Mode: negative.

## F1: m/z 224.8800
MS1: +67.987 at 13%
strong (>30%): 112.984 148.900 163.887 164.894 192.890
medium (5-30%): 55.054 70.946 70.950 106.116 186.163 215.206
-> Reads as inorganic or metal-containing ion. tR 1270 s. Collision energy 21.5.

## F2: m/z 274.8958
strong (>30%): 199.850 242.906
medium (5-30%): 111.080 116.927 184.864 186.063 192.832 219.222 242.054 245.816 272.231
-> Reads as inorganic or metal-containing ion. tR 1270 s. Collision energy 21.5.

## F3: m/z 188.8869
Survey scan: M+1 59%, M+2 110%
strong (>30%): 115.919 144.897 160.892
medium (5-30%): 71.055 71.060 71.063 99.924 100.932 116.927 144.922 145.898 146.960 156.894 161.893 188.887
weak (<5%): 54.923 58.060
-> Reads as inorganic or metal-containing ion. tR 1270 s. Collision energy 21.5.

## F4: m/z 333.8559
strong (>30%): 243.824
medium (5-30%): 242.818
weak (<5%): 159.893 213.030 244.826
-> Reads as inorganic or metal-containing ion. This scan alone may not settle the call. tR 1271 s. Collision energy 21.5.

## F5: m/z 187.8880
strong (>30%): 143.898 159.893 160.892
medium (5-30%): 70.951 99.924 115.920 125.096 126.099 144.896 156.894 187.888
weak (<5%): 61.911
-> Reads as inorganic or metal-containing ion. tR 1271 s. Collision energy 21.5.

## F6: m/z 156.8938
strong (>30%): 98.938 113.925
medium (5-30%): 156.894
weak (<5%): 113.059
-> Reads as inorganic or metal-containing ion. The spectrum may be mixed. tR 1272 s. Collision energy 21.5.

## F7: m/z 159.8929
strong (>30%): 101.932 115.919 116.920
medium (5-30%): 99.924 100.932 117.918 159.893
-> Reads as inorganic or metal-containing ion. The spectrum may be mixed. tR 1272 s. Collision energy 21.5.

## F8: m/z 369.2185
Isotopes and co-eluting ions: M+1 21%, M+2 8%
strong (>30%): 233.166 [C14H21N2O-] 295.182 [C19H23N2O- (loss of C3H6O2)]
medium (5-30%): 54.085 60.082 [C3H10N-]
-> Tentative composition C22H29N2O3-. This scan alone may not settle the call. tR 1272 s. Collision energy 21.5.

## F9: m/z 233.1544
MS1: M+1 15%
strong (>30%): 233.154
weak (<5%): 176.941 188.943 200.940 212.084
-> Reads as inorganic or metal-containing ion. This scan alone may not settle the call. tR 1272 s. Collision energy 21.5.

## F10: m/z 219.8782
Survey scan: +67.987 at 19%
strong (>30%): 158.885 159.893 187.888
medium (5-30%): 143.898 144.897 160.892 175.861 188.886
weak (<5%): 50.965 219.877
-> Reads as inorganic or metal-containing ion. tR 1273 s. Collision energy 21.5.

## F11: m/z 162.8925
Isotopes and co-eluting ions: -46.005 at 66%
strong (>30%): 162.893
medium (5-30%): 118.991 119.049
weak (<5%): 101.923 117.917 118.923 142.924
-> Reads as inorganic or metal-containing ion. This scan alone may not settle the call. tR 1273 s. Collision energy 21.5.

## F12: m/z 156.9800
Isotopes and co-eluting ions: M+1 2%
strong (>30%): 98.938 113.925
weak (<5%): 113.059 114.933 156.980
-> Reads as inorganic or metal-containing ion. tR 1274 s. Collision energy 21.5.

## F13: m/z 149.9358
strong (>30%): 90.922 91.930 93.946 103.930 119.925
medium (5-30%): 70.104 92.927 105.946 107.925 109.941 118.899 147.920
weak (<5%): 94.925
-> Reads as inorganic or metal-containing ion. tR 1274 s. Collision energy 21.5.

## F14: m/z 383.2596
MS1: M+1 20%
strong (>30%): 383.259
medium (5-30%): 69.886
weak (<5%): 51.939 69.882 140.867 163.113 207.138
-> Ion formula C25H35O3-; adduct and structure open. This scan alone may not settle the call. tR 1274 s. Collision energy 21.5.

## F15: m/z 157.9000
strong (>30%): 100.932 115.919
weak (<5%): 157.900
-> Reads as inorganic or metal-containing ion. tR 1275 s. Collision energy 21.5.

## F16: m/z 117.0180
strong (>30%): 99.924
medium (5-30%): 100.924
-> Reads as inorganic or metal-containing ion. This scan alone may not settle the call. The spectrum may be mixed. tR 1275 s. Collision energy 21.5.

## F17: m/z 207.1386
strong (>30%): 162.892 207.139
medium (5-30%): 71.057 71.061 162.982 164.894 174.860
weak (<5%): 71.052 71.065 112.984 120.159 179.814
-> Reads as inorganic or metal-containing ion. The spectrum may be mixed. tR 1275 s. Collision energy 21.5.

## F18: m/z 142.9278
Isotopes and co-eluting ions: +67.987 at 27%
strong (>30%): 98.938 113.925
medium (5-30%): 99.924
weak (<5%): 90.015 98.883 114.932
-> Reads as inorganic or metal-containing ion. tR 1275 s. Collision energy 21.5.

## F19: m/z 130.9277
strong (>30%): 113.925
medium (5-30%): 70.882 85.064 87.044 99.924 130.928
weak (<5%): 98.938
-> Reads as inorganic or metal-containing ion. This scan alone may not settle the call. tR 1275 s. Collision energy 21.5.

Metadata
Organism: Solanum lycopersicum
Acquired on: Thermo Q Exactive Plus Orbitrap
This injection: strain: Moneymaker; material: roots; treatment: control (no waterlogging); extract: isopropanol/chloroform/methanol lipid extraction; method: C30 reversed phase, negative mode; chromatography: Reversed phase; Thermo Accucore C30 (150 x 2.1mm,2.6um)
Dataset: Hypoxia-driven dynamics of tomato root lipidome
